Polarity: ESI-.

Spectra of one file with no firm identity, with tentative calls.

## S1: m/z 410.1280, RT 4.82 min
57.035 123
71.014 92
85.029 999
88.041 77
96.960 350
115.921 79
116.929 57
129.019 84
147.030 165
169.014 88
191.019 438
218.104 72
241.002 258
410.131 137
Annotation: Small ions: 147.030 C5H7O5-, 129.019 C5H5O4-, 88.041 C3H6NO2-, 85.029 C4H5O2-, 71.014 C3H3O2-, 57.035 C3H5O-. Ranked ion formulas (unconfirmed): C19H24NO7S- (score 0.10, explains 77%).

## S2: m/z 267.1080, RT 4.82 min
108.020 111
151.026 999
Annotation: Tentative composition C10H19O8-. This ion alone may not settle the call.

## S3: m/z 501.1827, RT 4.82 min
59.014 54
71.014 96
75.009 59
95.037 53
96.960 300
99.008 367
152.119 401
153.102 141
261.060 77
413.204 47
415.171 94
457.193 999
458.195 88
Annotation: Precursor loses CO2 to 457.193. Small ions: 152.119 C8H14N3-, 99.008 C4H3O3-, 75.009 C2H3O3-, 71.014 C3H3O2-, 59.014 C2H3O2-.
